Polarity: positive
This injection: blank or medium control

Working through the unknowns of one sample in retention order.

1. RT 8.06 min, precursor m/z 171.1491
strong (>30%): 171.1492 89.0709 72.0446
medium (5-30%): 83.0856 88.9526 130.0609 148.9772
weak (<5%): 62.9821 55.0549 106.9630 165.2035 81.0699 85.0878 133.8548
Ion C9H19N2O+, likely [M+H]+ of C9H18N2O; structure open.
Annotated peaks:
m/z 171.1492 C9H19N2O+ precursor
m/z 89.0709 C3H9N2O+ (C6H10 lost)
m/z 83.0856 C6H11+ (C3H8N2O lost)
m/z 72.0446 C3H6NO+ (C6H13N lost)
Candidates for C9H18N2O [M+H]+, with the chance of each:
0.27 3-Cyclohexyl-1,1-dimethylurea, CN(C)C(=O)NC1CCCCC1
0.73 not listed

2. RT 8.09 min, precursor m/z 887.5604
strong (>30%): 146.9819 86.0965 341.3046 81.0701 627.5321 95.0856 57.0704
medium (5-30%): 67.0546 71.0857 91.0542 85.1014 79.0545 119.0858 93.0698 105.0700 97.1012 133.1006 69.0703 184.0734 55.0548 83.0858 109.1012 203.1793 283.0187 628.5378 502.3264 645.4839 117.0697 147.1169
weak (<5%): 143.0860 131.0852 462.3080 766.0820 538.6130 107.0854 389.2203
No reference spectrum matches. No confident formula.

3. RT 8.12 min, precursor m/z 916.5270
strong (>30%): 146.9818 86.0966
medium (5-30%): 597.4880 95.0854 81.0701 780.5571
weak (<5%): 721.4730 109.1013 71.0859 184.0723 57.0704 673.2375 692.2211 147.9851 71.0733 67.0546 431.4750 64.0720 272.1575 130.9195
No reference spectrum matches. No confident formula.

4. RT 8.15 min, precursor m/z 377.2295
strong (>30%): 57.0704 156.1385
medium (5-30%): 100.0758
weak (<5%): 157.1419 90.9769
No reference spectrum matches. No confident formula.

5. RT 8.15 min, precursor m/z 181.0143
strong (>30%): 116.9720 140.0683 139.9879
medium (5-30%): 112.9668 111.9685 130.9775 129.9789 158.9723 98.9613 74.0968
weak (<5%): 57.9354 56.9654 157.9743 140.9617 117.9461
Likely inorganic or metal-containing ion.

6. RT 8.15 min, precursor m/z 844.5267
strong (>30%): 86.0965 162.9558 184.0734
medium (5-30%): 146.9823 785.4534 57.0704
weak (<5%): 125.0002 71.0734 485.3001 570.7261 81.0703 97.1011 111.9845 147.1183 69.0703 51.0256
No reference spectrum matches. No confident formula.

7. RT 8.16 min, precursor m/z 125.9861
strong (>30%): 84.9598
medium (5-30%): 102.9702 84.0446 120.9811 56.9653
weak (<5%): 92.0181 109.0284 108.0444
Probably not a sample metabolite as such: calcium adduct ion, CaC3H4NO2+.

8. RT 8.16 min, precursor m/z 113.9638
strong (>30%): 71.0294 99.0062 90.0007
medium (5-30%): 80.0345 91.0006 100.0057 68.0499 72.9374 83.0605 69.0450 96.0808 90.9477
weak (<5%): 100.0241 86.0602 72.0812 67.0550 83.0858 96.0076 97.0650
Probably not a sample metabolite as such: iron adduct ion, FeC2H4NO+. This scan alone may not settle the call.

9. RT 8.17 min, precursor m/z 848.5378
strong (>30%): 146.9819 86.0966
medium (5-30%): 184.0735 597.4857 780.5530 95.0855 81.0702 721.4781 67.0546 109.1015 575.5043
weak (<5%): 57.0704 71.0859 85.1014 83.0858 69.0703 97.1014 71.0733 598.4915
Ion formula probably C45H80NNaO10P+. This ion alone may not settle the call.
Annotated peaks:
m/z 575.5043 C37H67O4+
m/z 146.9819 C2H5NaO4P+
m/z 109.1015 C8H13+
m/z 95.0855 C7H11+
m/z 86.0966 C5H12N+
m/z 81.0702 C6H9+
m/z 67.0546 C5H7+
m/z 57.0704 C4H9+

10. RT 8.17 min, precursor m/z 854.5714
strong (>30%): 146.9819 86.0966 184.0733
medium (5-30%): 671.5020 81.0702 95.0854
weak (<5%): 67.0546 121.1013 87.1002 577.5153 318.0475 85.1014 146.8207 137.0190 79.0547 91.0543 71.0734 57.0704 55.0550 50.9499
A weak lead: PC 40:7, C48H82NO8P, [M+Na]+.
Annotated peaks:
m/z 146.9819 C2H5NaO4P+
m/z 95.0854 C7H11+
m/z 86.0966 C5H12N+
m/z 81.0702 C6H9+
m/z 67.0546 C5H7+

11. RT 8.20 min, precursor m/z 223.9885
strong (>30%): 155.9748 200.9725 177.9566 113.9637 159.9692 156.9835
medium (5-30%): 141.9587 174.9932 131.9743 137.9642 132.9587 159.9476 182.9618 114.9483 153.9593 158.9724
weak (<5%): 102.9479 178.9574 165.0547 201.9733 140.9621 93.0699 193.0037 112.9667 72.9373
Likely inorganic or metal-containing ion.

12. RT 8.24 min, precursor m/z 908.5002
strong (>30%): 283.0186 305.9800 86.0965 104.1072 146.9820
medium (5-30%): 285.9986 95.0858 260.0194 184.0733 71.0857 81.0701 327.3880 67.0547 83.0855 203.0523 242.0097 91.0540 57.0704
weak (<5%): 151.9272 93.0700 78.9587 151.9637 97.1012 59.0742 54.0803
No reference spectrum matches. No confident formula.

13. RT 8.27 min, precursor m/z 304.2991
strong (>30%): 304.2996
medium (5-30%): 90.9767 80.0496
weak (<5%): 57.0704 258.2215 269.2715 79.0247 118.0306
[M]+ of C21H38N: Cetylpyridinium, CCCCCCCCCCCCCCCC[n+]1ccccc1, or an isomer much like it. Likely class: Pyridines and derivatives.
Annotated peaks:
m/z 304.2996 C21H38N+ precursor
m/z 80.0496 C5H6N+
m/z 57.0704 C4H9+
Candidates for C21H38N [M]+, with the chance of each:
0.93 Cetylpyridinium, CCCCCCCCCCCCCCCC[n+]1ccccc1
0.07 not listed

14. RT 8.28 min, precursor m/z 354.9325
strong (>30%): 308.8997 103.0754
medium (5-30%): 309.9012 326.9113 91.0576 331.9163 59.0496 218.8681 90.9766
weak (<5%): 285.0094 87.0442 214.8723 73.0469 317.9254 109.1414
Likely inorganic or metal-containing ion.

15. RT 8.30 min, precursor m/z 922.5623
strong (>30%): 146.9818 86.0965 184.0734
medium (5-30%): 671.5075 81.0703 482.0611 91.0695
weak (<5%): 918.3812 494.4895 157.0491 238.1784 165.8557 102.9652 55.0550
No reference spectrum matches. No confident formula.

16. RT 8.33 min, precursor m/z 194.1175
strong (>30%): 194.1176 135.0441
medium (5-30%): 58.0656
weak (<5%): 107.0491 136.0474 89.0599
Tentatively (4-carboxyphenyl)methyl-trimethylazanium, C[N+](C)(C)Cc1ccc(C(=O)O)cc1 (C11H16NO2, [M]+).
Annotated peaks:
m/z 194.1176 C11H16NO2+ precursor
m/z 135.0441 C8H7O2+ (C3H9N lost)
m/z 107.0491 C7H7O+ (C4H9NO lost)
m/z 58.0656 C3H8N+ (C8H8O2 lost)
Candidates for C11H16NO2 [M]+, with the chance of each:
0.58 (4-carboxyphenyl)methyl-trimethylazanium, C[N+](C)(C)Cc1ccc(C(=O)O)cc1
0.06 (3-carboxyphenyl)methyl-trimethylazanium, C[N+](C)(C)Cc1cccc(C(=O)O)c1
0.36 not listed
